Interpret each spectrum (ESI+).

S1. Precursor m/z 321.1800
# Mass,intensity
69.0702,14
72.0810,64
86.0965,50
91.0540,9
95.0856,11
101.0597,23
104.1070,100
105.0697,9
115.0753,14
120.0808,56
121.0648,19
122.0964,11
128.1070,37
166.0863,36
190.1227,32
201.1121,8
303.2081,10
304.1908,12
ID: Ion formula probably C15H26N2NaO4+. A better scan would help confirm this. Estimated probability 0.60. Elutes at 169 s.
Assigned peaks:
  m/z 201.1121 C10H17O4+
  m/z 190.1227 C12H16NO+
  m/z 166.0863 C9H12NO2+
  m/z 128.1070 C7H14NO+
  m/z 122.0964 C8H12N+
  m/z 121.0648 C8H9O+
  m/z 120.0808 C8H10N+
  m/z 115.0753 C6H11O2+
  m/z 105.0697 C8H9+
  m/z 104.1070 C5H14NO+
  m/z 101.0597 C5H9O2+
  m/z 95.0856 C7H11+
  m/z 91.0540 C7H7+
  m/z 86.0965 C5H12N+
  m/z 72.0810 C4H10N+
  m/z 69.0702 C5H9+

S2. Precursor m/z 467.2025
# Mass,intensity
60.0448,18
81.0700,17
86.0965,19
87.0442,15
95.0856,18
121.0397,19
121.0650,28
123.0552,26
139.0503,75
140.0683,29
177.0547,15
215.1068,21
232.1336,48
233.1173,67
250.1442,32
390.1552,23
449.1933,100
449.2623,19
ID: Ion formula probably C22H31N2O9+. Estimated probability 0.55. Elutes at 169 s.
Assigned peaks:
  m/z 449.1933 C22H29N2O8+
  m/z 390.1552 C20H24NO7+
  m/z 250.1442 C14H20NO3+
  m/z 233.1173 C14H17O3+
  m/z 232.1336 C14H18NO2+
  m/z 215.1068 C14H15O2+
  m/z 177.0547 C10H9O3+
  m/z 139.0503 C6H7N2O2+
  m/z 123.0552 C6H7N2O+
  m/z 121.0650 C8H9O+
  m/z 121.0397 C6H5N2O+
  m/z 95.0856 C7H11+
  m/z 87.0442 C4H7O2+
  m/z 86.0965 C5H12N+
  m/z 81.0700 C6H9+
  m/z 60.0448 C2H6NO+

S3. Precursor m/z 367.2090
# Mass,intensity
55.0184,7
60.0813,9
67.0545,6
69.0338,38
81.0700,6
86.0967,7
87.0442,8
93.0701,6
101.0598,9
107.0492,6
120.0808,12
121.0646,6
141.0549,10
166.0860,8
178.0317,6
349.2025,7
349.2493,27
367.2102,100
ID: Small ions: 141.0549 C7H9O3+, 120.0808 C8H10N+, 107.0492 C7H7O+, 101.0598 C5H9O2+, 93.0701 C7H9+, 87.0442 C4H7O2+, 86.0967 C5H12N+, 81.0700 C6H9+, 69.0338 C4H5O+, 67.0545 C5H7+, 60.0813 C3H10N+, 55.0184 C3H3O+. Commonly read as 120.0808 (phenylalanine immonium), 86.0967 (leucine or isoleucine immonium), though other structures fit. Elutes at 159 s.

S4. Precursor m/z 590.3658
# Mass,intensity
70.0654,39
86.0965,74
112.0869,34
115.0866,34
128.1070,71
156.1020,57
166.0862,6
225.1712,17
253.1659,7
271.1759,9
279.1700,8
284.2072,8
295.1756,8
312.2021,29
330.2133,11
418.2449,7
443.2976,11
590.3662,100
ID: Small ions: 156.1020 C8H14NO2+, 115.0866 C5H11N2O+, 112.0869 C5H10N3+, 86.0965 C5H12N+, 70.0654 C4H8N+. Commonly read as 86.0965 (leucine or isoleucine immonium), 70.0654 (proline immonium), though other structures fit. Elutes at 171 s.

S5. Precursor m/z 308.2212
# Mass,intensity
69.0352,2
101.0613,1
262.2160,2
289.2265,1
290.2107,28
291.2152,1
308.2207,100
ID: The ion is C18H30NO3+. A better scan would help confirm this. Estimated probability 0.97. Elutes at 167 s.
Assigned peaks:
  m/z 308.2207 C18H30NO3+ (precursor)
  m/z 290.2107 C18H28NO2+
  m/z 262.2160 C17H28NO+

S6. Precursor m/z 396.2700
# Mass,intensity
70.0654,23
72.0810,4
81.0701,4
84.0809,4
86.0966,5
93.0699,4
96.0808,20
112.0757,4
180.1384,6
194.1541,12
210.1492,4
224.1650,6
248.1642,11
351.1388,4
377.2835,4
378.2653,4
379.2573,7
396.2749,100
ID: Small ions: 96.0808 C6H10N+, 93.0699 C7H9+, 86.0966 C5H12N+, 84.0809 C5H10N+, 81.0701 C6H9+, 72.0810 C4H10N+, 70.0654 C4H8N+. Commonly read as 86.0966 (leucine or isoleucine immonium), 84.0809 (lysine or pipecolate immonium), 70.0654 (proline immonium), though other structures fit. Elutes at 158 s.

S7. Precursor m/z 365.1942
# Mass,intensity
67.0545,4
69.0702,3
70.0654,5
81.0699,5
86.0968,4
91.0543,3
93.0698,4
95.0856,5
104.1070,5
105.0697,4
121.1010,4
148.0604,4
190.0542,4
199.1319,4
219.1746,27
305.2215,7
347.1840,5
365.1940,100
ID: Neutral losses: H2O to 347.1840. Small ions: 121.1010 C9H13+, 105.0697 C8H9+, 104.1070 C5H14NO+, 95.0856 C7H11+, 93.0698 C7H9+, 91.0543 C7H7+, 86.0968 C5H12N+, 81.0699 C6H9+, 70.0654 C4H8N+, 69.0702 C5H9+, 67.0545 C5H7+. Commonly read as 104.1070 (choline), 70.0654 (proline immonium), though other structures fit. Elutes at 169 s.

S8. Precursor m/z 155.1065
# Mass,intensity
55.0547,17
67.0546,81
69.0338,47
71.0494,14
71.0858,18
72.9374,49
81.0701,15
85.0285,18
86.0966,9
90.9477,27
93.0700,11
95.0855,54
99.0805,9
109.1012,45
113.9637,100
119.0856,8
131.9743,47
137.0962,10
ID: The ion is C9H15O2+. Estimated probability 1.00. Elutes at 172 s.
Structure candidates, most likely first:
  0.10 5-pentyl-3H-furan-2-one, CCCCCC1=CCC(=O)O1 as [M+H]+
  0.06 4-oxononanoic acid, CCCCCC(=O)CCC(=O)O as [M+H-H2O]+
  0.84 not listed
Assigned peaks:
  m/z 137.0962 C9H13O+
  m/z 119.0856 C9H11+
  m/z 109.1012 C8H13+
  m/z 99.0805 C6H11O+
  m/z 95.0855 C7H11+
  m/z 93.0700 C7H9+
  m/z 85.0285 C4H5O2+
  m/z 81.0701 C6H9+
  m/z 71.0858 C5H11+
  m/z 71.0494 C4H7O+
  m/z 69.0338 C4H5O+
  m/z 67.0546 C5H7+
  m/z 55.0547 C4H7+

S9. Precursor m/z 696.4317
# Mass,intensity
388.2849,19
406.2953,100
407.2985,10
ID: Ranked ion formulas (unconfirmed): C37H62NO11+ (score 0.67, explains 100%). Top candidate: [M+NH4]+ of C37H58O11. Assuming C37H62NO11+: fragments: 406.2953 C24H40NO4+, 388.2849 C24H38NO3+. Elutes at 161 s.

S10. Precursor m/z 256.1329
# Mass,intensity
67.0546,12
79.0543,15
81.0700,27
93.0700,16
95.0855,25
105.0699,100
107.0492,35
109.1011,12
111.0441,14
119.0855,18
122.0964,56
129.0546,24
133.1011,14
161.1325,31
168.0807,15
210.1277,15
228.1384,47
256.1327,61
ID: Likely formula C16H17NO2 ([M+H]+, ion C16H18NO2+). Estimated probability 0.82. Elutes at 168 s.
Assigned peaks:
  m/z 256.1327 C16H18NO2+ (precursor)
  m/z 228.1384 C15H18NO+
  m/z 210.1277 C15H16N+
  m/z 168.0807 C12H10N+
  m/z 133.1011 C10H13+
  m/z 122.0964 C8H12N+
  m/z 119.0855 C9H11+
  m/z 111.0441 C6H7O2+
  m/z 109.1011 C8H13+
  m/z 107.0492 C7H7O+
  m/z 105.0699 C8H9+
  m/z 95.0855 C7H11+
  m/z 93.0700 C7H9+
  m/z 81.0700 C6H9+
  m/z 79.0543 C6H7+
  m/z 67.0546 C5H7+

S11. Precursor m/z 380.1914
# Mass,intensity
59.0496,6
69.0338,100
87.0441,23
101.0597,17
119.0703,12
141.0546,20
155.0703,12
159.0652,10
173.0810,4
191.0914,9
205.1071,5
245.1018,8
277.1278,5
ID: Likely formula C16H26O9 ([M+NH4]+, ion C16H30NO9+). Estimated probability 0.90. Elutes at 173 s.
Structure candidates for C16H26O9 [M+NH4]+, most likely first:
  0.42 CC(O)CC(=O)OC(C)CC(=O)OC(C)CC(=O)OC(C)CC(=O)O
  0.58 not listed
Assigned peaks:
  m/z 277.1278 C12H21O7+
  m/z 245.1018 C11H17O6+
  m/z 205.1071 C9H17O5+
  m/z 191.0914 C8H15O5+
  m/z 173.0810 C8H13O4+
  m/z 159.0652 C7H11O4+
  m/z 155.0703 C8H11O3+
  m/z 141.0546 C7H9O3+
  m/z 119.0703 C5H11O3+
  m/z 101.0597 C5H9O2+
  m/z 87.0441 C4H7O2+
  m/z 69.0338 C4H5O+
  m/z 59.0496 C3H7O+

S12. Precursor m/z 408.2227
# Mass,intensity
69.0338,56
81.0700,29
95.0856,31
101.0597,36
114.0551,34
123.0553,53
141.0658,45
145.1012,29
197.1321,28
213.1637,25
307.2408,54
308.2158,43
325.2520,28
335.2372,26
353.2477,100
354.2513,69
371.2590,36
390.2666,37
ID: The ion is C18H34NO9+. Class: Carboxylic acids and derivatives. A better scan would help confirm this. Estimated probability 0.91. Elutes at 173 s.
Assigned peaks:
  m/z 213.1637 C16H21+
  m/z 197.1321 C15H17+
  m/z 145.1012 C11H13+
  m/z 101.0597 C5H9O2+
  m/z 95.0856 C7H11+
  m/z 81.0700 C6H9+
  m/z 69.0338 C4H5O+

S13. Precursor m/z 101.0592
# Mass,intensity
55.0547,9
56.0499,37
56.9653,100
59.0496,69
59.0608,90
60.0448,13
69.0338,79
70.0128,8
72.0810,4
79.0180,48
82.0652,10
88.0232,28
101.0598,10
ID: The ion is C5H9O2+. A better scan would help confirm this. Elutes at 160 s.

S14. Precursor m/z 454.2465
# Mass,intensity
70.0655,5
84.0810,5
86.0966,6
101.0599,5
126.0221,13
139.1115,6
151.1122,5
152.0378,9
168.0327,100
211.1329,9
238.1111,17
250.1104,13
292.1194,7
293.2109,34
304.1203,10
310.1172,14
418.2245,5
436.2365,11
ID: Neutral losses: H2O to 436.2365. Small ions: 151.1122 C10H15O+, 86.0966 C5H12N+, 84.0810 C5H10N+, 70.0655 C4H8N+. Elutes at 160 s.

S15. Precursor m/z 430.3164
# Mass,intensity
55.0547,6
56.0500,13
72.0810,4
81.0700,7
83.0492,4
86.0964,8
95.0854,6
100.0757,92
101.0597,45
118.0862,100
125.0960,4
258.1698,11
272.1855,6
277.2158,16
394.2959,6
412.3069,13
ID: Ion formula probably C23H44NO6+. A better scan would help confirm this. Estimated probability 0.71. Elutes at 170 s.
Assigned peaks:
  m/z 412.3069 C23H42NO5+
  m/z 394.2959 C23H40NO4+
  m/z 272.1855 C14H26NO4+
  m/z 258.1698 C13H24NO4+
  m/z 125.0960 C8H13O+
  m/z 101.0597 C5H9O2+
  m/z 95.0854 C7H11+
  m/z 83.0492 C5H7O+
  m/z 81.0700 C6H9+
  m/z 55.0547 C4H7+

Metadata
Source given for the study: environmental samples
MS platform: Q Exactive
Preparation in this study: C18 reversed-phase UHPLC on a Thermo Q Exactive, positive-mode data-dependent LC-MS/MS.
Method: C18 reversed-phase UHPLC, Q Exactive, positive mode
Title: EMP 500 Metabolomics
